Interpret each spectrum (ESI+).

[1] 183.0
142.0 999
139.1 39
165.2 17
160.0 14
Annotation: Reads as inorganic or metal-containing ion. This scan alone may not settle the call. Estimated probability 0.78. Retention 289 s. Collision energy 35.

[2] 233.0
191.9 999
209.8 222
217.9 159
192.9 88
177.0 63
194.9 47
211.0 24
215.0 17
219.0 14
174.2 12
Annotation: Reads as inorganic or metal-containing ion. This scan alone may not settle the call. Estimated probability 0.78. Retention 291 s. Collision energy 35.

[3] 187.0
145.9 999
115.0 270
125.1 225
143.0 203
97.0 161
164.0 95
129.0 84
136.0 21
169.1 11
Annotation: Reads as inorganic or metal-containing ion. This scan alone may not settle the call. Estimated probability 0.78. Retention 291 s. Collision energy 35.

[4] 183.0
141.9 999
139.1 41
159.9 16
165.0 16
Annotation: Reads as inorganic or metal-containing ion. This scan alone may not settle the call. Estimated probability 0.78. Retention 292 s. Collision energy 35.

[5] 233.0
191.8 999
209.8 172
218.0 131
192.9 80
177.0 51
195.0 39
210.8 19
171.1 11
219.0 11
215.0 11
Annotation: Reads as inorganic or metal-containing ion. This scan alone may not settle the call. Estimated probability 0.78. Retention 293 s. Collision energy 35.

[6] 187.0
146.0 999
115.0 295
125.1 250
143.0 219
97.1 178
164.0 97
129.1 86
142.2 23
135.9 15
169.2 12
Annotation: Reads as inorganic or metal-containing ion. This scan alone may not settle the call. Estimated probability 0.78. Retention 293 s. Collision energy 35.

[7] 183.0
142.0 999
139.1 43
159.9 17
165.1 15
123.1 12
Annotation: Reads as inorganic or metal-containing ion. This scan alone may not settle the call. Estimated probability 0.78. Retention 294 s. Collision energy 35.

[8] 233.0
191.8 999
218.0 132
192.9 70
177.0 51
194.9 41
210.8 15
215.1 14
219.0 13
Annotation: Reads as inorganic or metal-containing ion. Estimated probability 0.65. Retention 296 s. Collision energy 35.

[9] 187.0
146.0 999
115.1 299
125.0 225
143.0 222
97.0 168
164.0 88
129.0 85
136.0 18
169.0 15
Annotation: Reads as inorganic or metal-containing ion. This scan alone may not settle the call. Estimated probability 0.78. Retention 296 s. Collision energy 35.

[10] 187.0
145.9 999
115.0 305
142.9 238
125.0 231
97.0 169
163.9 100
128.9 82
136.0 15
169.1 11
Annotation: Reads as inorganic or metal-containing ion. This scan alone may not settle the call. Estimated probability 0.78. Retention 299 s. Collision energy 35.

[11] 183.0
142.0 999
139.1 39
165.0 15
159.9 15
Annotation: Reads as inorganic or metal-containing ion. This scan alone may not settle the call. Estimated probability 0.78. Retention 299 s. Collision energy 35.

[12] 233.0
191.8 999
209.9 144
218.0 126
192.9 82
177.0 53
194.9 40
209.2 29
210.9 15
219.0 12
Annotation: Reads as inorganic or metal-containing ion. This scan alone may not settle the call. Estimated probability 0.78. Retention 301 s. Collision energy 35.

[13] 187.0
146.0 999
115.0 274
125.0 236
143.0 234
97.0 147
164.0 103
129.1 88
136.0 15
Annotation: Reads as inorganic or metal-containing ion. This scan alone may not settle the call. Estimated probability 0.78. Retention 301 s. Collision energy 35.

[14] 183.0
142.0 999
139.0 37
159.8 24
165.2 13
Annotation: Reads as inorganic or metal-containing ion. Estimated probability 0.65. Retention 302 s. Collision energy 35.

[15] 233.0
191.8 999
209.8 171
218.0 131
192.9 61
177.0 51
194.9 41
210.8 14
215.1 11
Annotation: Reads as inorganic or metal-containing ion. Estimated probability 0.65. Retention 304 s. Collision energy 35.

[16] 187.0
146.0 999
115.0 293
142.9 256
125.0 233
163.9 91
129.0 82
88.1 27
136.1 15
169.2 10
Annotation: Reads as inorganic or metal-containing ion. This scan alone may not settle the call. Estimated probability 0.78. Retention 304 s. Collision energy 35.

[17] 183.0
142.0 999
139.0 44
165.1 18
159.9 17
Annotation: Reads as inorganic or metal-containing ion. This scan alone may not settle the call. Estimated probability 0.78. Retention 305 s. Collision energy 35.

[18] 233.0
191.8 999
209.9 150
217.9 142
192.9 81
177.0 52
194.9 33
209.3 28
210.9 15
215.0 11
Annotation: Reads as inorganic or metal-containing ion. Estimated probability 0.65. Retention 306 s. Collision energy 35.

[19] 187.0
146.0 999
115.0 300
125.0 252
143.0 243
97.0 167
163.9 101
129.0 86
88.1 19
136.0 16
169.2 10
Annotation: Reads as inorganic or metal-containing ion. This scan alone may not settle the call. Estimated probability 0.78. Retention 307 s. Collision energy 35.

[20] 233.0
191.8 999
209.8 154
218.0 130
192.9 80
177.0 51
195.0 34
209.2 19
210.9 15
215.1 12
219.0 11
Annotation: Reads as inorganic or metal-containing ion. Estimated probability 0.80. Retention 309 s. Collision energy 35.

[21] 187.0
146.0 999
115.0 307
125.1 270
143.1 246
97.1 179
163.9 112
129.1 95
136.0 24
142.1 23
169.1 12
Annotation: Reads as inorganic or metal-containing ion. This scan alone may not settle the call. Estimated probability 0.78. Retention 309 s. Collision energy 35.

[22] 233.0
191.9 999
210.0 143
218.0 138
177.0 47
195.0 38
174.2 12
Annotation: Reads as inorganic or metal-containing ion. This scan alone may not settle the call. Estimated probability 0.78. Retention 312 s. Collision energy 35.

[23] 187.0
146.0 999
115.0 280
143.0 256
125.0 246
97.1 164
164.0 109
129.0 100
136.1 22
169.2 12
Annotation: Reads as inorganic or metal-containing ion. This scan alone may not settle the call. Estimated probability 0.78. Retention 312 s. Collision energy 35.

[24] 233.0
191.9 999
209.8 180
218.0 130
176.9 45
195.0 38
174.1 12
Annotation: Reads as inorganic or metal-containing ion. Estimated probability 0.65. Retention 314 s. Collision energy 35.

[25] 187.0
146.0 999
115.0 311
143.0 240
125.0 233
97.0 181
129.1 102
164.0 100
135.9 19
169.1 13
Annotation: Reads as inorganic or metal-containing ion. This scan alone may not settle the call. Estimated probability 0.78. Retention 315 s. Collision energy 35.

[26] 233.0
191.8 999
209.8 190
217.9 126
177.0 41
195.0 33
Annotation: Reads as inorganic or metal-containing ion. Estimated probability 0.65. Retention 317 s. Collision energy 35.

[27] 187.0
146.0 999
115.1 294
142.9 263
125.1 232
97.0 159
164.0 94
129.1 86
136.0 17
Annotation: Reads as inorganic or metal-containing ion. This scan alone may not settle the call. Estimated probability 0.78. Retention 317 s. Collision energy 35.

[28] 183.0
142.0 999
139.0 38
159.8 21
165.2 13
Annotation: Reads as inorganic or metal-containing ion. Estimated probability 0.65. Retention 318 s. Collision energy 35.

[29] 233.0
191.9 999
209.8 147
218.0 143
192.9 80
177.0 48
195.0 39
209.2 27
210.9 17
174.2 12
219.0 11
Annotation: Reads as inorganic or metal-containing ion. Estimated probability 0.80. Retention 319 s. Collision energy 35.

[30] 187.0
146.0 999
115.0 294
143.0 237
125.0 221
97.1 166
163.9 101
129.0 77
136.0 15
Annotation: Reads as inorganic or metal-containing ion. This scan alone may not settle the call. Estimated probability 0.78. Retention 320 s. Collision energy 35.

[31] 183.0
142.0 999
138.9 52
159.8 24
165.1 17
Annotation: Reads as inorganic or metal-containing ion. Estimated probability 0.65. Retention 320 s. Collision energy 35.

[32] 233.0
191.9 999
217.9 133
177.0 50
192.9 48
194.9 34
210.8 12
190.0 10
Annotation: Reads as inorganic or metal-containing ion. This scan alone may not settle the call. Estimated probability 0.78. Retention 322 s. Collision energy 35.

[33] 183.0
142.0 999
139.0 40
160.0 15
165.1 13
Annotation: Reads as inorganic or metal-containing ion. Estimated probability 0.65. Retention 323 s. Collision energy 35.

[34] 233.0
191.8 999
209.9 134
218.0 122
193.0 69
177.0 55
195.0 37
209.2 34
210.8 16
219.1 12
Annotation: Reads as inorganic or metal-containing ion. This scan alone may not settle the call. Estimated probability 0.78. Retention 325 s. Collision energy 35.

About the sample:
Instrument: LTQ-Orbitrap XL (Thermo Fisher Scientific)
Run details: a blank or control run
Title: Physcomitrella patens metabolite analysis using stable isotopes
